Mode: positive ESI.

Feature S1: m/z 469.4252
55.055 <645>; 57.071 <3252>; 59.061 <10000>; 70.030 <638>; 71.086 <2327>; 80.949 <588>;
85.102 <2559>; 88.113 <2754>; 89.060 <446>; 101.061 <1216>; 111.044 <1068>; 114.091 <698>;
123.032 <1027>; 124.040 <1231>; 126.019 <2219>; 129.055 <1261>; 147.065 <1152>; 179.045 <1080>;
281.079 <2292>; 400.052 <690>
Small ions: 126.019 C5H4NO3+, 88.113 C5H14N+, 85.102 C6H13+, 71.086 C5H11+, 70.030 C3H4NO+, 59.061 C2H7N2+, 57.071 C4H9+, 55.055 C4H7+. No confident formula. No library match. RT = 36 s

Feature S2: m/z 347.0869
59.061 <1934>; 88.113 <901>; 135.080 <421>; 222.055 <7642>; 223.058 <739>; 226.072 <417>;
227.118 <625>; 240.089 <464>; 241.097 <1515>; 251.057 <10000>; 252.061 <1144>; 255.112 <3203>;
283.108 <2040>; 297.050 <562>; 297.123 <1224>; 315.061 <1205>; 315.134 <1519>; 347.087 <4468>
[M+H]+ of C16H14N2O7; a weak lead is COC(=O)c1c(C)nc(CO)c(C(=O)O)c1-c1ccccc1[N+](=O)[O-] or something close to it. A better scan would help confirm this. (p = 0.51). RT = 46 s.
Fragment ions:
  m/z 59.061 C2H7N2+
  m/z 135.080 C9H11O+
  m/z 222.055 C14H8NO2+ (loss of C2H7NO5)
  m/z 226.072 C10H12NO5+ (loss of C6H3NO2)
  m/z 241.097 C14H13N2O2+ (loss of C2H2O5)
  m/z 251.057 C12H11O6+ (loss of C4H4N2O)
  m/z 297.050 C15H9N2O5+ (loss of CH6O2)
  m/z 315.061 C15H11N2O6+ (loss of CH4O)
  m/z 347.087 C16H15N2O7+ precursor
Possible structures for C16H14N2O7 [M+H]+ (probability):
  0.28 COC(=O)c1c(C)nc(CO)c(C(=O)O)c1-c1ccccc1[N+](=O)[O-]
  0.03 COC(=O)c1c(C)nc(CO)c(C(=O)O)c1-c1cccc([N+](=O)[O-])c1 (in silico)
  0.69 other

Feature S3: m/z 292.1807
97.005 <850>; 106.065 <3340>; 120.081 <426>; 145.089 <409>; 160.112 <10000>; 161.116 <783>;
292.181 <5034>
The ion is C19H22N3+. (p = 0.99). RT = 46 s.
Fragment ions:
  m/z 106.065 C7H8N+ (loss of C12H14N2)
  m/z 120.081 C8H10N+ (loss of C11H12N2)
  m/z 160.112 C11H14N+ (loss of C8H8N2)
  m/z 292.181 C19H22N3+ precursor
Possible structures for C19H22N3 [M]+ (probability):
  0.30 CN(N=CC1=[N+](C)c2ccccc2C1(C)C)c1ccccc1
  0.70 other

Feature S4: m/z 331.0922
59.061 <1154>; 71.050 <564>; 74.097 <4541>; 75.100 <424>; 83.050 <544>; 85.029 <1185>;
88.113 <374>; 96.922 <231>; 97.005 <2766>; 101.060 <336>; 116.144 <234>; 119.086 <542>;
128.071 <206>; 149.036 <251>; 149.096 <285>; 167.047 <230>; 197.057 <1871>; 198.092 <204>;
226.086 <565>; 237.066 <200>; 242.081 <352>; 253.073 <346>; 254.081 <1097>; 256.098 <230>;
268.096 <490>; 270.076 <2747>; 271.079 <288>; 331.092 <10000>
Small ions: 119.086 C9H11+, 116.144 C7H18N+, 88.113 C5H14N+, 85.029 C4H5O2+, 74.097 C4H12N+, 71.050 C4H7O+, 59.061 C2H7N2+. No confident formula. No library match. RT = 47 s

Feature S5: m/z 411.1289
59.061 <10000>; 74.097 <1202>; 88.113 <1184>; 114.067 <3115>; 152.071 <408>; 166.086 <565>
Small ions: 88.113 C5H14N+, 74.097 C4H12N+, 59.061 C2H7N2+. Candidate ion formulas, none certain: C20H19N4O6+ (90% of fragment height). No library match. RT = 47 s

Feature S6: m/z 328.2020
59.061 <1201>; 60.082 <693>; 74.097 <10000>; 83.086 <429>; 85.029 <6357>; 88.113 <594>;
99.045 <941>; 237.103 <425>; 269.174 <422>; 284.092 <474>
Candidate ion formulas, none certain: C19H26N3O2+ (70% of fragment height). Top candidate: [M+H]+ of C19H25N3O2. Under C19H26N3O2+: peaks explained: 99.045 C5H7O2+, 88.113 C5H14N+, 85.029 C4H5O2+, 83.086 C6H11+, 74.097 C4H12N+, 60.082 C3H10N+, 59.061 C2H7N2+. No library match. RT = 49 s

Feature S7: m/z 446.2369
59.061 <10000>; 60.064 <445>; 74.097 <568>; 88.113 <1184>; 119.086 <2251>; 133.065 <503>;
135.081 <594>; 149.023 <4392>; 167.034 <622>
Small ions: 119.086 C9H11+, 88.113 C5H14N+, 74.097 C4H12N+, 59.061 C2H7N2+. No confident formula. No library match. RT = 51 s

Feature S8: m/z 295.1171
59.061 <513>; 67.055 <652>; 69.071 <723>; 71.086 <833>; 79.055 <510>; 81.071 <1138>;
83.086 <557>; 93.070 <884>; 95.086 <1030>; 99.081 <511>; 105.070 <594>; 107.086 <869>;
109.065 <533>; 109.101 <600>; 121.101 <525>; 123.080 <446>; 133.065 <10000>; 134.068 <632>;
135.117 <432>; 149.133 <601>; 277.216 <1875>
Likely formula C15H18O6 ([M+H]+, ion C15H19O6+). (p = 0.73). RT = 57 s.
Fragment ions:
  m/z 67.055 C5H7+
  m/z 69.071 C5H9+
  m/z 71.086 C5H11+
  m/z 79.055 C6H7+
  m/z 81.071 C6H9+
  m/z 83.086 C6H11+
  m/z 93.070 C7H9+
  m/z 95.086 C7H11+
  m/z 99.081 C6H11O+ (loss of C9H8O5)
  m/z 105.070 C8H9+ (loss of C7H10O6)
  m/z 107.086 C8H11+ (loss of C7H8O6)
  m/z 109.065 C7H9O+ (loss of C8H10O5)
  m/z 109.101 C8H13+ (loss of C7H6O6)
  m/z 121.101 C9H13+ (loss of C6H6O6)
  m/z 123.080 C8H11O+ (loss of C7H8O5)
  m/z 133.065 C9H9O+ (loss of C6H10O5)
  m/z 135.117 C10H15+ (loss of C5H4O6)
  m/z 149.133 C11H17+ (loss of C4H2O6)

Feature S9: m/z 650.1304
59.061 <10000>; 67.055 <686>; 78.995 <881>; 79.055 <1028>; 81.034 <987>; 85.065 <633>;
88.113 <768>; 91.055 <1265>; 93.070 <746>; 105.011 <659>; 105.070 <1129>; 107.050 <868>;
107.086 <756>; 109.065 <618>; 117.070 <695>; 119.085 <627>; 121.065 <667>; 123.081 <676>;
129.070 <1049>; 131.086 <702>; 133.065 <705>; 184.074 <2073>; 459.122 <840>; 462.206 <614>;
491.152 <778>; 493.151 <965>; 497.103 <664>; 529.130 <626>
Small ions: 131.086 C10H11+, 129.070 C10H9+, 119.085 C9H11+, 117.070 C9H9+, 107.086 C8H11+, 105.070 C8H9+, 93.070 C7H9+, 91.055 C7H7+, 88.113 C5H14N+, 79.055 C6H7+, 67.055 C5H7+, 59.061 C2H7N2+. No confident formula. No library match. RT = 80 s

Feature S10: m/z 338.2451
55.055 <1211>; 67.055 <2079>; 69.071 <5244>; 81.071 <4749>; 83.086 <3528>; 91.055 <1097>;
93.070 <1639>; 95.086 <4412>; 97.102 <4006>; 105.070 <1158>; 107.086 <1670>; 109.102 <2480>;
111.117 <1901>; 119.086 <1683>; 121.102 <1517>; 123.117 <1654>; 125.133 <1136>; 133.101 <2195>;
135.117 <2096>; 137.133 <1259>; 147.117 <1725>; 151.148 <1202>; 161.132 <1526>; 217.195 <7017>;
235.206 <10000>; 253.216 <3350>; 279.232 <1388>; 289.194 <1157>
Small ions: 147.117 C11H15+, 137.133 C10H17+, 135.117 C10H15+, 133.101 C10H13+, 125.133 C9H17+, 123.117 C9H15+, 121.102 C9H13+, 119.086 C9H11+, 111.117 C8H15+, 109.102 C8H13+, 107.086 C8H11+, 105.070 C8H9+, 97.102 C7H13+, 95.086 C7H11+, 93.070 C7H9+, 91.055 C7H7+, 83.086 C6H11+, 81.071 C6H9+, 69.071 C5H9+, 67.055 C5H7+, 55.055 C4H7+. Candidate ion formulas, none certain: C23H32NO+ (95% of fragment height); C18H32N3O3+ (100% of fragment height). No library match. RT = 103 s

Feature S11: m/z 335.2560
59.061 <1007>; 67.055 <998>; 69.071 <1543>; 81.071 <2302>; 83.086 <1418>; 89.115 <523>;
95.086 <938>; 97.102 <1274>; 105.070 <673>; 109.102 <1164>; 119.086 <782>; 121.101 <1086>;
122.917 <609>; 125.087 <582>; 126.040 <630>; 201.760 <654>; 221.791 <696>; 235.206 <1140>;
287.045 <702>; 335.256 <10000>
Likely formula C19H36O3 ([M+Na]+, ion C19H36NaO3+). Likely class: Fatty Acyls. Another ion of the same compound would help confirm this. (p = 0.76). RT = 145 s.
Fragment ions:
  m/z 67.055 C5H7+
  m/z 69.071 C5H9+
  m/z 81.071 C6H9+
  m/z 83.086 C6H11+
  m/z 95.086 C7H11+
  m/z 97.102 C7H13+
  m/z 105.070 C8H9+
  m/z 109.102 C8H13+
  m/z 119.086 C9H11+
  m/z 121.101 C9H13+
  m/z 235.206 C16H27O+ (loss of C3H9NaO2)
  m/z 335.256 C19H36NaO3+ precursor

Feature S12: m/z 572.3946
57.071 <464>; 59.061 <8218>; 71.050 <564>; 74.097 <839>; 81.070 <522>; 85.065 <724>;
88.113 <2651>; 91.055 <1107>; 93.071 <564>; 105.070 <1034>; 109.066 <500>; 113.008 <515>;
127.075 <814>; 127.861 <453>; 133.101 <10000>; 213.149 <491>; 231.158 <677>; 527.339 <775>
Tentative composition C34H54NO6+. (p = 0.82). RT = 181 s.
Fragment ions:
  m/z 57.071 C4H9+
  m/z 71.050 C4H7O+
  m/z 81.070 C6H9+
  m/z 85.065 C5H9O+
  m/z 91.055 C7H7+
  m/z 93.071 C7H9+
  m/z 105.070 C8H9+
  m/z 109.066 C7H9O+
  m/z 113.008 CH5O6+
  m/z 127.075 C7H11O2+
  m/z 133.101 C10H13+
  m/z 213.149 C12H21O3+
  m/z 231.158 C12H23O4+
  m/z 527.339 C32H47O6+ (loss of C2H7N)

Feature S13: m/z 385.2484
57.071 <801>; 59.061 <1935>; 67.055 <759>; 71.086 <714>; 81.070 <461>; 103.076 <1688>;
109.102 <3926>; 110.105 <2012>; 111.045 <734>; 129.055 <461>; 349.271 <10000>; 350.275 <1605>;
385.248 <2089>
Mass differences fit HCl to 349.271. Small ions: 109.102 C8H13+, 71.086 C5H11+, 67.055 C5H7+, 59.061 C2H7N2+, 57.071 C4H9+. No confident formula. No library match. RT = 199 s

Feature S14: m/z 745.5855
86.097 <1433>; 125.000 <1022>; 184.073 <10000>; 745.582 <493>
Likely formula C41H81N2O7P ([M+H]+, ion C41H82N2O7P+). (p = 0.79). RT = 259 s.
Fragment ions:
  m/z 86.097 C5H12N+
  m/z 125.000 C2H6O4P+
  m/z 745.582 C41H82N2O7P+ precursor

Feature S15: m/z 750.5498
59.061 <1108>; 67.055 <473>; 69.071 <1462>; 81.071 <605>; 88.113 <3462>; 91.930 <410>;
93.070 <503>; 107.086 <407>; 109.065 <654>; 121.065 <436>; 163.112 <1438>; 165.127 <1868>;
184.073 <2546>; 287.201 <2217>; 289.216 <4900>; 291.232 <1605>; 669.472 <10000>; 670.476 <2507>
Small ions: 93.070 C7H9+, 88.113 C5H14N+, 81.071 C6H9+, 69.071 C5H9+, 59.061 C2H7N2+. No confident formula. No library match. RT = 287 s

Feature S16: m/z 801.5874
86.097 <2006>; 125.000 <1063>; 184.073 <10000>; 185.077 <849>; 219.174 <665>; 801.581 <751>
Tentative composition C44H83NO9P+. The selected precursor is its M+1 isotope peak. (p = 0.74). RT = 321 s

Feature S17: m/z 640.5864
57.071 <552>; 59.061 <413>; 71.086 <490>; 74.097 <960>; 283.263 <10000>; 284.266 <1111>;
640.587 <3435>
Tentative composition C39H78NO5+. RT = 459 s.
Fragment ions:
  m/z 57.071 C4H9+
  m/z 71.086 C5H11+
  m/z 283.263 C18H35O2+
  m/z 640.587 C39H78NO5+ precursor

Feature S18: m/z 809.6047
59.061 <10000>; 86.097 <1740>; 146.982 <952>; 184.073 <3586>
Small ions: 86.097 C5H12N+, 59.061 C2H7N2+. No confident formula. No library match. RT = 613 s

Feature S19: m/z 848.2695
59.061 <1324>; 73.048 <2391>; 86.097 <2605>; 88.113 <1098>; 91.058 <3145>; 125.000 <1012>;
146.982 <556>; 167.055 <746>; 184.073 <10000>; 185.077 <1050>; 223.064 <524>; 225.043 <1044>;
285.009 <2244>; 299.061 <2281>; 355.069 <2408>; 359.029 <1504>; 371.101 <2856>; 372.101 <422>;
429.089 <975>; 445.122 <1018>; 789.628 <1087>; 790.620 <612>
Small ions: 88.113 C5H14N+, 86.097 C5H12N+, 59.061 C2H7N2+. No confident formula. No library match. RT = 629 s

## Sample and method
Sample origin: Homo sapiens
Study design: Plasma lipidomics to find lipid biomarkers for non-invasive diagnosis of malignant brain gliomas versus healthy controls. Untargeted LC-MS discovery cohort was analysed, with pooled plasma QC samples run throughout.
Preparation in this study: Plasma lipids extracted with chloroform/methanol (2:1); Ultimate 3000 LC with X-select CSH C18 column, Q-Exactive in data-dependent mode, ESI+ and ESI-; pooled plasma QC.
Material: plasma
Extract: chloroform/methanol (2:1)
Data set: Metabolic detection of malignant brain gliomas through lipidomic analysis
